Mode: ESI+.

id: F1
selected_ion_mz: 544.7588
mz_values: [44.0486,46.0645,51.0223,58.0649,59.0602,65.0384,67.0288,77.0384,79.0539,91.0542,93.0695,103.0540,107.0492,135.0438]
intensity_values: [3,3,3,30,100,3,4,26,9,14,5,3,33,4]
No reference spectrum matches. Formula: undetermined. Small ions: 107.0492 C7H7O+, 93.0695 C7H9+, 91.0542 C7H7+, 79.0539 C6H7+, 77.0384 C6H5+, 59.0602 C2H7N2+, 58.0649 C3H8N+. Observed at 259 s.

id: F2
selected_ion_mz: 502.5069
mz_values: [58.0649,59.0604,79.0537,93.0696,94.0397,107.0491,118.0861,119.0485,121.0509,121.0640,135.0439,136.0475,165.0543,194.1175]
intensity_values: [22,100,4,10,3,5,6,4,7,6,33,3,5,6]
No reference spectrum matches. Formula: undetermined. Small ions: 118.0861 C5H12NO2+, 93.0696 C7H9+, 59.0604 C2H7N2+, 58.0649 C3H8N+. Observed at 260 s.

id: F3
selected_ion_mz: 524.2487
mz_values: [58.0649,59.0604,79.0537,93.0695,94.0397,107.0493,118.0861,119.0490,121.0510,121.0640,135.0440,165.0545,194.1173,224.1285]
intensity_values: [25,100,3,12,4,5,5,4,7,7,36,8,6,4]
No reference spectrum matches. Formula: undetermined. Small ions: 118.0861 C5H12NO2+, 93.0695 C7H9+, 59.0604 C2H7N2+, 58.0649 C3H8N+. Observed at 258 s.

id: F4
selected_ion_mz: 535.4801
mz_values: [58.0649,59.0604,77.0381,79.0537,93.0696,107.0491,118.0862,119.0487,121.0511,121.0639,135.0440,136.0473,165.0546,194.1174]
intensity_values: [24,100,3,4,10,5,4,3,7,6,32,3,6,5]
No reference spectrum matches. Formula: undetermined. Small ions: 93.0696 C7H9+, 59.0604 C2H7N2+, 58.0649 C3H8N+. Observed at 261 s.

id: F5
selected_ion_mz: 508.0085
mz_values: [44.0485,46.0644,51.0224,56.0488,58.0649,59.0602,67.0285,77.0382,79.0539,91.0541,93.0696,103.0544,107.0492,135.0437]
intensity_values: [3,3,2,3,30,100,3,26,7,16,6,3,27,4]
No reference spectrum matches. Formula: undetermined. Small ions: 107.0492 C7H7O+, 93.0696 C7H9+, 91.0541 C7H7+, 79.0539 C6H7+, 77.0382 C6H5+, 59.0602 C2H7N2+, 58.0649 C3H8N+. Observed at 256 s.

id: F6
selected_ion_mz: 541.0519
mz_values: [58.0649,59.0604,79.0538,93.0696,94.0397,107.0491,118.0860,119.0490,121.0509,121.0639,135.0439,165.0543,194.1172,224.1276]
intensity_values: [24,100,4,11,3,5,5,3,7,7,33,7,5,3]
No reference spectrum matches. Formula: undetermined. Small ions: 93.0696 C7H9+, 59.0604 C2H7N2+, 58.0649 C3H8N+. Observed at 258 s.

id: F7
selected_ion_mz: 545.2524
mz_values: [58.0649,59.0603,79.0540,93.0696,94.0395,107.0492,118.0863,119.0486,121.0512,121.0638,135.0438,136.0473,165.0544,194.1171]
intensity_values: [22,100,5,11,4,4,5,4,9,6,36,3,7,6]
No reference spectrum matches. Formula: undetermined. Small ions: 118.0863 C5H12NO2+, 93.0696 C7H9+, 59.0603 C2H7N2+, 58.0649 C3H8N+. Observed at 259 s.

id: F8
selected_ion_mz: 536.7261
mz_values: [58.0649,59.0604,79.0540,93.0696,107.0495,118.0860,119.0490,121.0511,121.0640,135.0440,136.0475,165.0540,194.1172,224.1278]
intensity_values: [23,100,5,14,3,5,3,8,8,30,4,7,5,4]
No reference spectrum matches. Formula: undetermined. Small ions: 118.0860 C5H12NO2+, 93.0696 C7H9+, 59.0604 C2H7N2+, 58.0649 C3H8N+. Observed at 255 s.

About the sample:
Study organism: Water
Method: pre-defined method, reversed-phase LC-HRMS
Material: drinking water passive sampler extract
